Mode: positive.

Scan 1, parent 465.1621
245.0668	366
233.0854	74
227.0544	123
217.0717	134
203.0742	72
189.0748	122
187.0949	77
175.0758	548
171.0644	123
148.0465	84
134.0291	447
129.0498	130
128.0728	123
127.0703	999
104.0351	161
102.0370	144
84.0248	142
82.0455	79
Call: Ion formula probably C17H29N4O9S+. A better scan would help confirm this. tR 0.9 min.

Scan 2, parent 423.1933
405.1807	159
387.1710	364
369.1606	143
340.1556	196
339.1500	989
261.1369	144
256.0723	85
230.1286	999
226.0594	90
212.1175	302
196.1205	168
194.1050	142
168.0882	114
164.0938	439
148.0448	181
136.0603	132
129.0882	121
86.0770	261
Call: Mass differences fit 2 H2O to 387.1710, 3 H2O to 369.1606. tR 0.9 min.

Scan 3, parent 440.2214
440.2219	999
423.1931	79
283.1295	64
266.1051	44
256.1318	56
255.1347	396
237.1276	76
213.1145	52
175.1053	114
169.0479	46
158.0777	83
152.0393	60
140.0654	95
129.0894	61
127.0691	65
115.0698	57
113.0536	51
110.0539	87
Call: Mass differences fit NH3 to 423.1931. tR 0.9 min.

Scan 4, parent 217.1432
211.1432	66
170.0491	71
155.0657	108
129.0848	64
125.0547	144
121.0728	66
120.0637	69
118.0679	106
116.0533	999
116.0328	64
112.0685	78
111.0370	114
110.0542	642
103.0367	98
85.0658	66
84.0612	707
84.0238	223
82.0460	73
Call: Ion formula probably C11H21O4+. This spectrum alone may not be enough to confirm it. Much of the strong signal is not assigned to this ion. tR 1.0 min.

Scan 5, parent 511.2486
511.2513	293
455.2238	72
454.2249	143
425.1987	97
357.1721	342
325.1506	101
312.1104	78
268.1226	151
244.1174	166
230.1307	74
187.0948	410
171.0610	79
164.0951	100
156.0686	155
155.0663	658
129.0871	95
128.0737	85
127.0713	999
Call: Ion formula probably C22H35N6O8+. A better scan would help confirm this. tR 1.1 min.
Annotated peaks: m/z 155.0663 C3H11N2O5+; m/z 164.0951 C9H12N2O+•; m/z 171.0610 C3H11N2O6+; m/z 244.1174 C11H18NO5+; m/z 325.1506 C14H21N4O5+; m/z 357.1721 C10H25N6O8+; m/z 455.2238 C19H31N6O7+ loss of C3H4O; m/z 511.2513 precursor
Possible structures for C22H34N6O8 [M+H]+ (probability): CC(NC(=O)C1CCCN1C(=O)CNC(=O)C1CC(O)CN1C(=O)C1CCCN1C(=O)CN)C(=O)O (0.19); not listed (0.81)

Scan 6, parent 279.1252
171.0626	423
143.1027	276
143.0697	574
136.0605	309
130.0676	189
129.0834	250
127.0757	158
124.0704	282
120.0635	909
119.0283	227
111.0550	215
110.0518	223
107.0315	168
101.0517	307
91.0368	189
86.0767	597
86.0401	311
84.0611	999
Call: Fragments with one fitting formula: 127.0757 C7H11O2+, 111.0550 C5H7N2O+. tR 1.1 min.

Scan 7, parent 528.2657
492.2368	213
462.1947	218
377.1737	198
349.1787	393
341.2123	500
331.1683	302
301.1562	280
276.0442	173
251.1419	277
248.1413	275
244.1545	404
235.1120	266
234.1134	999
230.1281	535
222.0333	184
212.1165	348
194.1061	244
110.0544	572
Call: C23H38N5O9+; most likely C23H37N5O9 as [M+H]+. No structure assigned. A better scan would help confirm this. tR 1.1 min.
Annotated peaks: m/z 194.1061 C10H14N2O2+•; m/z 212.1165 C10H16N2O3+•; m/z 230.1281 C13H16N3O+; m/z 234.1134 C13H16NO3+; m/z 235.1120 C17H15O+; m/z 248.1413 C15H20O3+•; m/z 301.1562 C17H21N2O3+; m/z 349.1787 C21H23N3O2+•; m/z 377.1737 C22H23N3O3+•
Possible structures for C23H37N5O9 [M+H]+ (probability): CC(C)CC(NCC(=O)C(O)C(O)C(O)CO)C(=O)NC(Cc1cnc[nH]1)C(=O)N1CCCC1C(=O)O (in silico) (0.12); not listed (0.88)

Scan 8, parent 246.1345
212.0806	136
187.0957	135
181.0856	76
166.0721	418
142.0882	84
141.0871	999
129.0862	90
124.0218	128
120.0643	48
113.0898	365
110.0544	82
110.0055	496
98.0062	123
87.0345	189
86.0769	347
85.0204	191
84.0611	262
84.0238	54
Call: Ion formula probably C11H20NO5+. A better scan would help confirm this. Much of the strong signal is not assigned to this ion. tR 1.2 min.

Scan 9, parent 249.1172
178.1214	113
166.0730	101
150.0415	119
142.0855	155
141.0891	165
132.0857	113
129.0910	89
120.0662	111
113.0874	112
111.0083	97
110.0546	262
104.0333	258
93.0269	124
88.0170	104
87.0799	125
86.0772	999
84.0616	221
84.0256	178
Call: Fragments with one fitting formula: 120.0662 C4H10NO3+, 104.0333 C3H6NO3+. tR 1.2 min.

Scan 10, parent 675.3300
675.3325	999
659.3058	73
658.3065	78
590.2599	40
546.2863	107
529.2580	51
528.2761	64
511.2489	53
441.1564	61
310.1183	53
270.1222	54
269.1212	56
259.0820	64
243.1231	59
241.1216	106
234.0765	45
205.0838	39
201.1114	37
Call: C27H47N8O12+; most likely C27H46N8O12 as [M+H]+. No structure assigned. A better scan would help confirm this. tR 1.3 min.
Annotated peaks: m/z 201.1114 C10H17O4+; m/z 205.0838 C8H9N6O+; m/z 241.1216 C16H17O2+; m/z 269.1212 C6H17N6O6+; m/z 310.1183 C17H16N3O3+; m/z 529.2580 C17H37N8O11+; m/z 546.2863 C22H40N7O9+; m/z 590.2599 C26H36N7O9+ loss of CH11NO3; m/z 658.3065 C27H44N7O12+ loss of NH3; m/z 675.3325 precursor
Possible structures for C27H46N8O12 [M+H]+ (probability): CC(C)CC(NC(=O)C(CCC(=O)O)NC(=O)C(N)CCCN=C(N)N)C(=O)NC(CCC(=O)O)C(=O)NC(CCC(=O)O)C(=O)O (0.12); CCC(C)C(NC(=O)C(CCC(=O)O)NC(=O)C(N)CCCNC(=N)N)C(=O)NC(CCC(=O)O)C(=O)NC(CCC(=O)O)C(=O)O (in silico) (0.03); not listed (0.85)

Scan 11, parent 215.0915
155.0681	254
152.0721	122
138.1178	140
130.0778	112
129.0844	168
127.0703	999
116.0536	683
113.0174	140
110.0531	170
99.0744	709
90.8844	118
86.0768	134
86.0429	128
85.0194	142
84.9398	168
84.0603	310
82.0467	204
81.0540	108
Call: Ion formula probably C10H15O5+. This spectrum alone may not be enough to confirm it. Much of the strong signal is not assigned to this ion. tR 1.3 min.

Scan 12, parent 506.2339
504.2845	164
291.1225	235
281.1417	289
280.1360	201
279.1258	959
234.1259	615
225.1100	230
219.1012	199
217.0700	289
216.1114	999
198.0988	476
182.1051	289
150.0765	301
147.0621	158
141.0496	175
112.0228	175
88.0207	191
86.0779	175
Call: Ion formula probably C21H36N3O11+. A better scan would help confirm this. tR 1.3 min.
Annotated peaks: m/z 141.0496 C2H9N2O5+; m/z 150.0765 C5H12NO4+; m/z 182.1051 C9H14N2O2+•; m/z 198.0988 C9H14N2O3+•; m/z 217.0700 C9H13O6+; m/z 219.1012 C13H15O3+; m/z 225.1100 C10H15N3O3+•; m/z 234.1259 C14H18O3+•; m/z 279.1258 C18H17NO2+•; m/z 281.1417 C18H19NO2+•

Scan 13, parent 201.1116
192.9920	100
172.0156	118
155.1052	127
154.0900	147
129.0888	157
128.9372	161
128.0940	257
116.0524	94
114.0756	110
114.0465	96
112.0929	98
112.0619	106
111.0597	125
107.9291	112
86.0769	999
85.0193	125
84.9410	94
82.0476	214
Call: Mass differences fit CH2O2 to 155.1052. tR 1.4 min.

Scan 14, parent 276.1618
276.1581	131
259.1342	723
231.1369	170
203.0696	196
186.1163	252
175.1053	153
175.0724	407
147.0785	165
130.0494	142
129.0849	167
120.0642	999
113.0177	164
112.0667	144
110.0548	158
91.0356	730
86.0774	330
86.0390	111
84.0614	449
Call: Mass differences fit NH3 to 259.1342. Fragments with one fitting formula: 130.0494 C5H8NO3+. tR 1.4 min.

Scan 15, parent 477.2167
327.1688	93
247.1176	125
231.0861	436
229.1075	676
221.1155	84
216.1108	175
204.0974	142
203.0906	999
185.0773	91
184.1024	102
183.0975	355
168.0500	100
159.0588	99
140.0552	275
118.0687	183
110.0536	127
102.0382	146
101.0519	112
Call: Ion formula probably C19H33N4O10+. A better scan would help confirm this. tR 1.4 min.
Annotated peaks: m/z 140.0552 C3H10NO5+; m/z 168.0500 C4H10NO6+; m/z 183.0975 C5H15N2O5+; m/z 185.0773 C4H13N2O6+; m/z 203.0906 C9H15O5+; m/z 204.0974 C7H14N3O4+; m/z 231.0861 C10H15O6+

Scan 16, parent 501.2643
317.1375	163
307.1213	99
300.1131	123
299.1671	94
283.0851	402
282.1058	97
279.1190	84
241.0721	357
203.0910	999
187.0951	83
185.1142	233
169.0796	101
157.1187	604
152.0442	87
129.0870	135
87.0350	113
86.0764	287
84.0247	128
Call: Ion formula probably C21H37N6O8+. A better scan would help confirm this. tR 1.4 min.
Annotated peaks: m/z 185.1142 C6H13N6O+; m/z 203.0910 C9H15O5+; m/z 299.1671 C8H23N6O6+; m/z 300.1131 C7H18N5O8+

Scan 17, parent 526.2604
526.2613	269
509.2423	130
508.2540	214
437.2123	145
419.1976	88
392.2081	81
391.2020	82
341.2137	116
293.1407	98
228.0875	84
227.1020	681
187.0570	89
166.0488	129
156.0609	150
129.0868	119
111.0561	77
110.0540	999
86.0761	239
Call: The ion is C22H36N7O8+. A better scan would help confirm this. tR 1.4 min.

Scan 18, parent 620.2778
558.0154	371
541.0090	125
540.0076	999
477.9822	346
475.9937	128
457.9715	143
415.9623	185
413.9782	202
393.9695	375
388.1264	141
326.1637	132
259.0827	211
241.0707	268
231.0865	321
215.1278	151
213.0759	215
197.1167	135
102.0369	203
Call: The ion is C25H42N5O13+. A better scan would help confirm this. Much of the strong signal is not assigned to this ion. tR 1.4 min.

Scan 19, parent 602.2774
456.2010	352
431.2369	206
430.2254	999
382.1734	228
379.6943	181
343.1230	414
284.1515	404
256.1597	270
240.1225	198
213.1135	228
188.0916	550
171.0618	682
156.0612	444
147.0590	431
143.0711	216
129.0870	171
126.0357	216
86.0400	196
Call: C24H40N7O11+; most likely C24H39N7O11 as [M+H]+. No structure assigned. Class: Carboxylic acids and derivatives. A better scan would help confirm this. tR 1.5 min.
Annotated peaks: m/z 143.0711 C7H11O3+; m/z 188.0916 C8H14NO4+; m/z 213.1135 C12H13N4+; m/z 240.1225 C12H18NO4+; m/z 284.1515 C15H18N5O+; m/z 430.2254 C13H32N7O9+; m/z 456.2010 C21H26N7O5+

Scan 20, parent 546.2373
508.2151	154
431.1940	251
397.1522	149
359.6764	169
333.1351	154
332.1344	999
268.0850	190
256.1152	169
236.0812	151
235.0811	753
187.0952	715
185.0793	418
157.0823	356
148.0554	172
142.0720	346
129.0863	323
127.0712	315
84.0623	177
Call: Ion formula probably C22H36N5O11+. A better scan would help confirm this. tR 1.5 min.
Annotated peaks: m/z 185.0793 C7H11N3O3+•; m/z 235.0811 C9H15O7+; m/z 236.0812 C14H10N3O+; m/z 268.0850 C15H12N2O3+•; m/z 332.1344 C14H22NO8+; m/z 397.1522 C20H21N4O5+; m/z 431.1940 C21H27N4O6+

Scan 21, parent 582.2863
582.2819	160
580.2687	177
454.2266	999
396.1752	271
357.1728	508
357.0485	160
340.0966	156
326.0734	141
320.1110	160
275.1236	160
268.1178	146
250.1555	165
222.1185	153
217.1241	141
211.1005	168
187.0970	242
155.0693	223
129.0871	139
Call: Ion formula probably C25H40N7O9+. A better scan would help confirm this. tR 1.5 min.
Annotated peaks: m/z 222.1185 C6H16N5O4+; m/z 250.1555 C13H20N3O2+; m/z 326.0734 C11H12N5O7+; m/z 340.0966 C8H16N6O9+•; m/z 454.2266 C15H32N7O9+; m/z 582.2819 precursor
Possible structures for C25H39N7O9 [M+H]+ (probability): CC(N)C(=O)NCC(=O)N1CCCC1C(=O)N1CC(O)CC1C(=O)NCC(=O)N1CCCC1C(=O)NC(C)C(=O)O (in silico) (0.10); not listed (0.90)

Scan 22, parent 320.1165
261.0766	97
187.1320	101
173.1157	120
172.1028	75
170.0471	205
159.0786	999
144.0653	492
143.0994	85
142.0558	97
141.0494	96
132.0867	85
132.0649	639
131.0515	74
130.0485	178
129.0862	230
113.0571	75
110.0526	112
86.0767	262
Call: Fragments with one fitting formula: 144.0653 C6H10NO3+, 132.0649 C5H10NO3+. tR 1.6 min.

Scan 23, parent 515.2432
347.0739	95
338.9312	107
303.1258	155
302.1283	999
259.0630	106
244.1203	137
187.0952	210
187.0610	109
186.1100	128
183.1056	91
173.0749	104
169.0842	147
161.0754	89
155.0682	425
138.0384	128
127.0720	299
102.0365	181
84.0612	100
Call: Ion formula probably C21H35N6O9+. A better scan would help confirm this. tR 1.6 min.
Annotated peaks: m/z 303.1258 C6H19N6O8+

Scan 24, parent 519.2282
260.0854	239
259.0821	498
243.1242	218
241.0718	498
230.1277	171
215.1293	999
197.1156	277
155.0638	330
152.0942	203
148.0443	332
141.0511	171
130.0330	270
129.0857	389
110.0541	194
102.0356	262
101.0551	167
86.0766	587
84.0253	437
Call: C21H35N4O11+; most likely C21H34N4O11 as [M+H]+. No structure assigned. A better scan would help confirm this. tR 1.6 min.
Annotated peaks: m/z 141.0511 C2H9N2O5+; m/z 152.0942 C8H12N2O+•; m/z 197.1156 C9H15N3O2+•; m/z 215.1293 C12H15N4+; m/z 230.1277 C13H16N3O+; m/z 243.1242 C13H15N4O+
Possible structures for C21H34N4O11 [M+H]+ (probability): CC(C)CC(NC(=O)C(N)CCC(=O)O)C(=O)NC(CCC(=O)O)C(=O)NC(CCC(=O)O)C(=O)O (in silico) (0.11); not listed (0.89)

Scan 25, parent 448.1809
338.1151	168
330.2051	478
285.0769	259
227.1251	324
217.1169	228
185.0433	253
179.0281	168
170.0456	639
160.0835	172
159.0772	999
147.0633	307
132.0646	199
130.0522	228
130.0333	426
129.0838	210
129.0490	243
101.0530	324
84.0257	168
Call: Ion formula probably C20H26N5O7+. A better scan would help confirm this. tR 1.7 min.
Annotated peaks: m/z 130.0522 C8H6N2+•; m/z 132.0646 C5H10NO3+; m/z 159.0772 C6H11N2O3+; m/z 227.1251 C7H19N2O6+; m/z 330.2051 C18H26N4O2+•; m/z 338.1151 C18H16N3O4+
Possible structures for C20H25N5O7 [M+H]+ (probability): NC(=O)CCC(NC(=O)C(CC(=O)O)NC(=O)C(N)Cc1c[nH]c2ccccc12)C(=O)O (0.13); NC(=O)CC(NC(=O)C(CCC(=O)O)NC(=O)C(N)Cc1c[nH]c2ccccc12)C(=O)O (0.10); not listed (0.77)

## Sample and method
Acquired on: maXis
Study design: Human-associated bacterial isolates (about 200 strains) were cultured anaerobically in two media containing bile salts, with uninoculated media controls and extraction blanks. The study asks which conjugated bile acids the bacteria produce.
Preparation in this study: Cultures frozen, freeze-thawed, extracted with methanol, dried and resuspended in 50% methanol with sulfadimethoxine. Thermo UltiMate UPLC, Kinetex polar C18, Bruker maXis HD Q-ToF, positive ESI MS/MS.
Run details: medium: reinforced clostridial medium with bile salts; method: polar C18 reverse phase, positive ESI, maXis Q-ToF; time: 72 h anaerobic incubation; extract: methanol; run type: medium control; strain: Olsenella sp. F0356
Title: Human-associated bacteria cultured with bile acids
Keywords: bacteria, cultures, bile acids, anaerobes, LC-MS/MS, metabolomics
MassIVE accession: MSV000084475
